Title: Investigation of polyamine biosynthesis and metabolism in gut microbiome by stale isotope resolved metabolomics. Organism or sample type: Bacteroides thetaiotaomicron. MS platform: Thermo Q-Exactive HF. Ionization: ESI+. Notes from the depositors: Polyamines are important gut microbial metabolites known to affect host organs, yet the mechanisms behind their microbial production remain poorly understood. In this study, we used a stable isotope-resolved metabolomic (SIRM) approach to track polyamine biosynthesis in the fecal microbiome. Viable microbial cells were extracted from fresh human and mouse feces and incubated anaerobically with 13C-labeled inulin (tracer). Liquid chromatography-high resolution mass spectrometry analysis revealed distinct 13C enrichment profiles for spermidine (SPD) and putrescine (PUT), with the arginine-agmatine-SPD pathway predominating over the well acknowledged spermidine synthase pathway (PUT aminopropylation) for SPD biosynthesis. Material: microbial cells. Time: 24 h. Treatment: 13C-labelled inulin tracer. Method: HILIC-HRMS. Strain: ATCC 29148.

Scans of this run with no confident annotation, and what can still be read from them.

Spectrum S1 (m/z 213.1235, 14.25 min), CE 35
strong (>30%): 72.082 [C4H10N+ (loss of C6H7NO3)] 90.092 [C4H12NO+ (loss of C6H5NO2)] 123.011 123.092 [C7H11N2+ (loss of C3H6O3)] 168.069 213.124 [C10H17N2O3+ (precursor)]
medium (5-30%): 59.050 [C3H7O+ (loss of C7H10N2O2)] 88.076 [C4H10NO+ (loss of C6H7NO2)] 91.095 195.113 [C10H15N2O2+ (loss of H2O)]
Result: Best ion formula, uncertain: C10H17N2O3+. Estimated probability 0.83. The spectrum may be mixed.

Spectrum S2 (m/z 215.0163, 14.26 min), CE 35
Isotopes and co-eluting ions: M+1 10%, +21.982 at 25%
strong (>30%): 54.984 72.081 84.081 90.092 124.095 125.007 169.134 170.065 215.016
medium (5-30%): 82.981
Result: No formula scored well. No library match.

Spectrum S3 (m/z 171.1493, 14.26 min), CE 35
strong (>30%): 89.072 [C3H9N2O+ (loss of C6H10)] 125.108 [C7H13N2+ (loss of C2H6O)] 171.149 [C9H19N2O+ (precursor)]
medium (5-30%): 72.045 [C3H6NO+ (loss of C6H13N)] 83.086 [C6H11+ (loss of C3H8N2O)] 84.081 [C5H10N+ (loss of C4H9NO)] 154.087
weak (<5%): 126.111 153.103 155.082
Result: Likely formula C9H18N2O ([M+H]+, ion C9H19N2O+). Estimated probability 0.82. The spectrum may be mixed.

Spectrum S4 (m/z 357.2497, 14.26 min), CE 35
strong (>30%): 84.081 [C5H10N+] 129.102 [C6H13N2O+] 357.250 [C17H33N4O4+ (precursor)]
medium (5-30%): 70.066 [C4H8N+] 72.082 [C4H10N+] 124.076 [C7H10NO+] 142.087 [C7H12NO2+] 175.119 [C6H15N4O2+ (loss of C11H18O2)] 229.155 [C11H21N2O3+ (loss of C6H12N2O)] 329.193
Result: Likely formula C17H32N4O4 ([M+H]+, ion C17H33N4O4+). The call may need more than this one scan. Estimated probability 0.70. The spectrum may be mixed.

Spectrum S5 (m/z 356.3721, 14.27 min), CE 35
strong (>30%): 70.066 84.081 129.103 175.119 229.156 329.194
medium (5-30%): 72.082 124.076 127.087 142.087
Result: Tentatively the lipid FA 22:1 amide (C22H43NO, [M+NH4]+). The selected precursor is its M+1 isotope peak. Estimated probability 0.69. The spectrum may be mixed.

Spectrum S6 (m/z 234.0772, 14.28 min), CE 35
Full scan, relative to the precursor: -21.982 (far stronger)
strong (>30%): 144.993 [C3H6NaO3S+ (loss of C4H11NO)] 234.077 [C7H17NNaO4S+ (precursor)]
medium (5-30%): 51.902 80.059 82.935 84.081 [C5H10N+ (loss of C2H7NaO4S)] 112.074 [C4H11NNaO+ (loss of C3H6O3S)] 128.954
Result: Likely formula C7H17NO4S ([M+Na]+, ion C7H17NNaO4S+). Class: Organic sulfonic acids and derivatives. Estimated probability 0.81.
Possible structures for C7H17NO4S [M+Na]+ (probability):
- C[N+](C)(CCO)CCCS(=O)(=O)[O-] 30%
- not listed 70%

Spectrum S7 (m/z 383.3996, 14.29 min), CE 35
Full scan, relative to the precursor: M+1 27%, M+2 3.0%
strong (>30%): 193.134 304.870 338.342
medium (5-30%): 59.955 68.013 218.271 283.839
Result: Best ion formula, uncertain: C24H51N2O+. Another ion of the same compound would help confirm this.

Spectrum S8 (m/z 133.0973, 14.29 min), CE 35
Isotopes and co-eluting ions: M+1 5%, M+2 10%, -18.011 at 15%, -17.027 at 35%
strong (>30%): 70.066 [C4H8N+ (loss of CH5NO2)] 116.071 [C5H10NO2+ (loss of NH3)]
medium (5-30%): 115.087 [C5H11N2O+ (loss of H2O)]
weak (<5%): 61.890 67.002 69.894 75.919
Result: [M+H]+ of C5H12N2O2, probably Ornithine, NCCCC(N)C(=O)O. Class: Carboxylic acids and derivatives. Estimated probability 0.83.
Possible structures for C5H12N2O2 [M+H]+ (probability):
- Ornithine, NCCCC(N)C(=O)O 83%
- not listed 17%
